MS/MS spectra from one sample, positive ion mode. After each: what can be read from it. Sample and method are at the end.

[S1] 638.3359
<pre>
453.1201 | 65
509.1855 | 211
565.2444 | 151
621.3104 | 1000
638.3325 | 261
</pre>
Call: Best ion formula, uncertain: C33H54NO7P2+. Observed at 300 s.
Chance of each structure for C33H50O7P2 [M+NH4]+: CC(C)(C)c1ccc(OP2OCC3(CO2)COP(=O)(Oc2ccc(C(C)(C)C)cc2C(C)(C)C)OC3)c(C(C)(C)C)c1, p=0.39; none of these, p=0.61
Peak assignments: 453.1201: C21H27O7P2+; 509.1855: C25H35O7P2+; 565.2444: C29H43O7P2+ loss of C4H11N; 621.3104: C33H51O7P2+ loss of NH3; 638.3325: C33H54NO7P2+ (precursor)

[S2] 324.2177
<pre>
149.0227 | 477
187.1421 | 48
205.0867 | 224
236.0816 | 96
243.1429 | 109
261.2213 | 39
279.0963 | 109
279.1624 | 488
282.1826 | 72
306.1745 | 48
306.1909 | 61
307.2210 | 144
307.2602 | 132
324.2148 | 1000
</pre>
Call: The ion is C18H30NO4+. This scan alone may not settle the call. Observed at 82 s.

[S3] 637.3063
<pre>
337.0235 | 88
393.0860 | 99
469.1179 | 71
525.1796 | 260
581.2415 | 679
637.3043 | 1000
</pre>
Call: Best ion formula, uncertain: C33H51O8P2+. Another ion of the same compound would help confirm this. Observed at 152 s.
Peak assignments: 337.0235: C11H15O8P2+; 393.0860: C15H23O8P2+; 469.1179: C21H27O8P2+; 525.1796: C25H35O8P2+; 581.2415: C29H43O8P2+ loss of C4H8; 637.3043: C33H51O8P2+ (precursor)

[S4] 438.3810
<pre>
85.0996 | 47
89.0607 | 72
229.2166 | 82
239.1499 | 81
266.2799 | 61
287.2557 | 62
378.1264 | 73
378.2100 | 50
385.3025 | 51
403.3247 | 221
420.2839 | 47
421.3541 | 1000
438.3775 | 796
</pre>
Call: Best ion formula, uncertain: C23H52NO6+. This spectrum alone may not be enough to confirm it. Observed at 113 s.
Chance of each structure for C23H48O6 [M+NH4]+: 2-[2-[2-[2-(2-tridecoxyethoxy)ethoxy]ethoxy]ethoxy]ethanol, CCCCCCCCCCCCCOCCOCCOCCOCCOCCO, p=0.21; none of these, p=0.79
Peak assignments: 229.2166: C14H29O2+; 239.1499: C10H23O6+; 421.3541: C23H49O6+ loss of NH3; 438.3775: C23H52NO6+ (precursor)

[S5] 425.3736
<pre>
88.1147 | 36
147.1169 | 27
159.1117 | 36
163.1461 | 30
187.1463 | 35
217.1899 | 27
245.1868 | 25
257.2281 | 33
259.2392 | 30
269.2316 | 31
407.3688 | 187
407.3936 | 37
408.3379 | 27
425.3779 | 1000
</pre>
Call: Fragments with one fitting formula: 147.1169 C11H15+. Observed at 229 s.

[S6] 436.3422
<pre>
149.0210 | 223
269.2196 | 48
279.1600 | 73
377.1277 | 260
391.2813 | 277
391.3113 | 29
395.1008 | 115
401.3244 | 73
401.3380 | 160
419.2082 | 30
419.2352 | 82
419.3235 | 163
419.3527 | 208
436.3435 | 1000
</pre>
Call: Best ion formula, uncertain: C26H46NO4+. Observed at 190 s.

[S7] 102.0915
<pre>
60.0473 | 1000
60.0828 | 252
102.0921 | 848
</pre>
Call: Best ion formula, uncertain: C5H12NO+. Observed at 105 s.

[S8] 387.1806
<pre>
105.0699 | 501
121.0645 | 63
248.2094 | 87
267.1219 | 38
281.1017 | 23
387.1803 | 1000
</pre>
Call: Ion C22H27O6+, likely [M+H]+ of C22H26O6; structure open. Observed at 29 s.
Chance of each structure for C22H26O6 [M+H]+: Cc1ccc(C2OC3COC(c4ccc(C)cc4)OC3C(C(O)CO)O2)cc1, p=0.51; Cc1ccc(C2OCC(C3OC(c4ccc(C)cc4)OC3C(O)CO)O2)cc1, p=0.05; Cc1ccc(C2OCC(C(O)C(O)C3COC(c4ccc(C)cc4)O3)O2)cc1, p=0.04; none of these, p=0.40
Peak assignments: 105.0699: C8H9+; 121.0645: C8H9O+; 267.1219: C14H19O5+; 281.1017: C14H17O6+; 387.1803: C22H27O6+ (precursor)

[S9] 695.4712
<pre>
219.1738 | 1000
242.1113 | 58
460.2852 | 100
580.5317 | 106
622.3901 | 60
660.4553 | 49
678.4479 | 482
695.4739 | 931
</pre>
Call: Best ion formula, uncertain: C40H63N4O6+. Observed at 243 s.
Peak assignments: 219.1738: C15H23O+; 460.2852: C30H38NO3+; 678.4479: C40H60N3O6+ loss of NH3; 695.4739: C40H63N4O6+ (precursor)

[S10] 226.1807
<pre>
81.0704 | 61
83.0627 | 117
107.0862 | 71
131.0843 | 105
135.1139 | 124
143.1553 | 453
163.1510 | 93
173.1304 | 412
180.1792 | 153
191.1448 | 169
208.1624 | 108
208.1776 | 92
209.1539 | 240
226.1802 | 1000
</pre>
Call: The ion is C13H24NO2+. This scan alone may not settle the call. Observed at 200 s.

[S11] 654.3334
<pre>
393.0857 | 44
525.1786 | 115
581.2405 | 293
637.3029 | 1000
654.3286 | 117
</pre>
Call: Tentatively CC(C)(C)c1ccc(OP2(=O)OCC3(CO2)COP(=O)(Oc2ccc(C(C)(C)C)cc2C(C)(C)C)OC3)c(C(C)(C)C)c1 (C33H50O8P2, [M+NH4]+). Observed at 162 s.
Chance of each structure for C33H50O8P2 [M+NH4]+: CC(C)(C)c1ccc(OP2(=O)OCC3(CO2)COP(=O)(Oc2ccc(C(C)(C)C)cc2C(C)(C)C)OC3)c(C(C)(C)C)c1, p=0.63; none of these, p=0.37
Peak assignments: 393.0857: C15H23O8P2+; 525.1786: C25H35O8P2+; 581.2405: C29H43O8P2+ loss of C4H11N; 637.3029: C33H51O8P2+ loss of NH3; 654.3286: C33H54NO8P2+ (precursor)

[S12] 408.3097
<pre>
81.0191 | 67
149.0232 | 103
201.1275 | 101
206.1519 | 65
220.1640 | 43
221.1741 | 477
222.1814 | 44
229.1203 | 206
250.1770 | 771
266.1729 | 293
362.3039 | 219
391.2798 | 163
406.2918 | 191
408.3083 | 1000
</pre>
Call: The ion is C24H42NO4+. This scan alone may not settle the call. Observed at 178 s.

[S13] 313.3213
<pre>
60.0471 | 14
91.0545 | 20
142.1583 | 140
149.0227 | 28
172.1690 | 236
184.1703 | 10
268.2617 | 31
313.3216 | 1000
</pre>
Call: Ion C19H41N2O+, likely [M+H]+ of C19H40N2O; structure open. Class: Carboxylic acids and derivatives. Observed at 72 s.
Peak assignments: 91.0545: C7H7+; 142.1583: C9H20N+; 172.1690: C10H22NO+; 184.1703: C11H22NO+; 268.2617: C17H34NO+ loss of C2H7N; 313.3216: C19H41N2O+ (precursor)

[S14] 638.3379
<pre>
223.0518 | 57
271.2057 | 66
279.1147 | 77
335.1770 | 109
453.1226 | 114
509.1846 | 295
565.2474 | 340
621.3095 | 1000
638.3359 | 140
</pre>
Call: Best ion formula, uncertain: C33H54NO7P2+. Observed at 280 s.
Chance of each structure for C33H50O7P2 [M+NH4]+: CC(C)(C)c1ccc(OP2OCC3(CO2)COP(=O)(Oc2ccc(C(C)(C)C)cc2C(C)(C)C)OC3)c(C(C)(C)C)c1, p=0.39; none of these, p=0.61
Peak assignments: 223.0518: C11H12O3P+; 271.2057: C19H27O+; 279.1147: C15H20O3P+; 453.1226: C21H27O7P2+; 509.1846: C25H35O7P2+; 565.2474: C29H43O7P2+ loss of C4H11N; 621.3095: C33H51O7P2+ loss of NH3; 638.3359: C33H54NO7P2+ (precursor)

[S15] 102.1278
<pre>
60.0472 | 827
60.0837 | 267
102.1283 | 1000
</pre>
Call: Best ion formula, uncertain: C6H16N+. Observed at 94 s.

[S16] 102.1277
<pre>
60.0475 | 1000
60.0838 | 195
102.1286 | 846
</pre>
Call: Best ion formula, uncertain: C6H16N+. Observed at 79 s.

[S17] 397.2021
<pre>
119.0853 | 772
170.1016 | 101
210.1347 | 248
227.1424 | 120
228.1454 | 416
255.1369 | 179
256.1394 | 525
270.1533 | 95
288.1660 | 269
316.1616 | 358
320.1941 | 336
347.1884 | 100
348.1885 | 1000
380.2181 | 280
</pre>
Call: Best ion formula, uncertain: C24H29O5+. This scan alone may not settle the call. Observed at 51 s.

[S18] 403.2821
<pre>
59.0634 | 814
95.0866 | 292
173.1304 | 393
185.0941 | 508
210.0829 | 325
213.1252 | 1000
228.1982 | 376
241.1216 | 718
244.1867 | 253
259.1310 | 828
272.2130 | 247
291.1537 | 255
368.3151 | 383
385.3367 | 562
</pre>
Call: Fragments with one fitting formula: 95.0866 C7H11+. Observed at 190 s.

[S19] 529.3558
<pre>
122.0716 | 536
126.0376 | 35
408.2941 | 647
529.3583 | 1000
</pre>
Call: Ion C30H49N4O2S+, likely [M]+ of C30H49N4O2S; structure open. Class: Diazines. Observed at 118 s.
Chance of each structure for C30H49N4O2S [M]+: CCCCCCCCC=CCCCCCCCC(=O)OCCc1sc[n+](Cc2cnc(C)nc2N)c1C (in silico), p=0.14; none of these, p=0.86
Peak assignments: 122.0716: C6H8N3+; 126.0376: C6H8NS+; 408.2941: C24H42NO2S+; 529.3583: C30H49N4O2S+ (precursor)

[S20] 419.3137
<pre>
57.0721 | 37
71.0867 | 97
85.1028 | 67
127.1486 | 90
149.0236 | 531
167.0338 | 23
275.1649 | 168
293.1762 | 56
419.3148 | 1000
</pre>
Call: [M+H]+ of C26H42O4; probably Diisononyl phthalate, CC(C)CCCCCCOC(=O)c1ccccc1C(=O)OCCCCCCC(C)C or a near isomer. Class: Benzene and substituted derivatives. Observed at 295 s.
Chance of each structure for C26H42O4 [M+H]+: Diisononyl phthalate, CC(C)CCCCCCOC(=O)c1ccccc1C(=O)OCCCCCCC(C)C, p=0.76; Bis(3,5,5-trimethylhexyl) phthalate, CC(CCOC(=O)c1ccccc1C(=O)OCCC(C)CC(C)(C)C)CC(C)(C)C, p=0.08; none of these, p=0.16
Peak assignments: 127.1486: C9H19+; 149.0236: C8H5O3+; 167.0338: C8H7O4+; 275.1649: C17H23O3+; 293.1762: C17H25O4+; 419.3148: C26H43O4+ (precursor)

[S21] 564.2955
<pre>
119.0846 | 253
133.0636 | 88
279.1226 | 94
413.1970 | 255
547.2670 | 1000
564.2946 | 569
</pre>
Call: Best ion formula, uncertain: C33H42NO7+. Observed at 85 s.
Peak assignments: 119.0846: C9H11+; 279.1226: C15H19O5+; 413.1970: C24H29O6+; 547.2670: C33H39O7+ loss of NH3; 564.2946: C33H42NO7+ (precursor)

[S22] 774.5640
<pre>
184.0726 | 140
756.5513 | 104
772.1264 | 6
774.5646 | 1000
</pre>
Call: Likely the lipid PC 34:2;O (C42H80NO9P, [M+H]+). Observed at 281 s.
Peak assignments: 184.0726: C5H15NO4P+; 756.5513: C42H79NO8P+ loss of H2O; 774.5646: C42H81NO9P+ (precursor)

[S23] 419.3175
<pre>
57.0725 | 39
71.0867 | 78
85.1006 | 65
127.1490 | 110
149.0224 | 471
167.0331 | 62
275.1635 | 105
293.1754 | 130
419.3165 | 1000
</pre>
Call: [M+H]+ of C26H42O4; probably Diisononyl phthalate, CC(C)CCCCCCOC(=O)c1ccccc1C(=O)OCCCCCCC(C)C or a near isomer. Class: Benzene and substituted derivatives. Observed at 265 s.
Chance of each structure for C26H42O4 [M+H]+: Diisononyl phthalate, CC(C)CCCCCCOC(=O)c1ccccc1C(=O)OCCCCCCC(C)C, p=0.76; Bis(3,5,5-trimethylhexyl) phthalate, CC(CCOC(=O)c1ccccc1C(=O)OCCC(C)CC(C)(C)C)CC(C)(C)C, p=0.08; none of these, p=0.16
Peak assignments: 71.0867: C5H11+; 85.1006: C6H13+; 127.1490: C9H19+; 149.0224: C8H5O3+; 167.0331: C8H7O4+; 275.1635: C17H23O3+; 293.1754: C17H25O4+; 419.3165: C26H43O4+ (precursor)

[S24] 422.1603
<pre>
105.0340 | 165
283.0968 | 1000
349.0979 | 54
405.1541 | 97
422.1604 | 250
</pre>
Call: Tentatively Glyceryl tribenzoate, O=C(OCC(COC(=O)c1ccccc1)OC(=O)c1ccccc1)c1ccccc1 (C24H20O6, [M+NH4]+). Class: Benzene and substituted derivatives. Observed at 57 s.
Chance of each structure for C24H20O6 [M+NH4]+: Glyceryl tribenzoate, O=C(OCC(COC(=O)c1ccccc1)OC(=O)c1ccccc1)c1ccccc1, p=0.61; CC1=C(C)C(=O)C(COC(=O)c2ccccc2)=C(COC(=O)c2ccccc2)C1=O, p=0.05; none of these, p=0.34
Peak assignments: 105.0340: C7H5O+; 283.0968: C17H15O4+; 422.1604: C24H24NO6+ (precursor)

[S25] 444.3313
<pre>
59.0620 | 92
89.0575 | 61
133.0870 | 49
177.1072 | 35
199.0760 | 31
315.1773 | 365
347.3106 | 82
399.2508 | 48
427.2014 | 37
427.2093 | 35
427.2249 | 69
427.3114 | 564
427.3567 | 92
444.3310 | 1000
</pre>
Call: The ion is C24H46NO6+. This scan alone may not settle the call. Observed at 80 s.

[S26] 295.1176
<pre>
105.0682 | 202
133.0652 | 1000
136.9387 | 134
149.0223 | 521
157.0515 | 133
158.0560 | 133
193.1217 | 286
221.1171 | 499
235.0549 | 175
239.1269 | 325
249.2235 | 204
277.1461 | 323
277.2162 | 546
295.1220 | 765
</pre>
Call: Neutral losses: C2H2O3 to 221.1171, C6H10O5 to 133.0652. Observed at 36 s.

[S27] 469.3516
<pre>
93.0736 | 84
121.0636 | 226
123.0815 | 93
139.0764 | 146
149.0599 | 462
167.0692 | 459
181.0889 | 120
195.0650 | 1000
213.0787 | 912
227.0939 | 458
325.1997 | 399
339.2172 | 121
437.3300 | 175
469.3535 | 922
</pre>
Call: Fragments with one fitting formula: 139.0764 C8H11O2+, 123.0815 C8H11O+. Observed at 262 s.

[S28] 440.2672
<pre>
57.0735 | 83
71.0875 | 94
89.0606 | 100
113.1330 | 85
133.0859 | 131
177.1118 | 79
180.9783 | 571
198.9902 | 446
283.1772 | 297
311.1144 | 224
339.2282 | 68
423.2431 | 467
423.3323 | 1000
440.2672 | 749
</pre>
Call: The ion is C20H42NO7S+. Class: Fatty Acyls. Observed at 68 s.
Peak assignments: 89.0606: C4H9O2+; 113.1330: C8H17+; 133.0859: C6H13O3+; 177.1118: C8H17O4+; 198.9902: C4H7O7S+; 283.1772: C12H27O7+; 311.1144: C12H23O7S+; 423.2431: C20H39O7S+ loss of NH3; 440.2672: C20H42NO7S+ (precursor)

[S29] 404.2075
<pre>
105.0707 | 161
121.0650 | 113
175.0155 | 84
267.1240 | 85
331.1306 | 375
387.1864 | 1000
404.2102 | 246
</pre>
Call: Best ion formula, uncertain: C22H30NO6+. Observed at 39 s.

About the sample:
Organism: Homo sapiens
Medium: delipidated serum DMEM
Strain: HuH-7 Lok
Material: cultured hepatoma cells
Genotype: non-targeting shRNA control
Method: positive mode QTOF lipidomics
Treatment: oleic acid 200 uM
Time: 24 h
Project: Metabolomics Workbench ST000678 - GNPS - Functional genomics study on Non Alcoholic fatty liver disease (NAFLD)
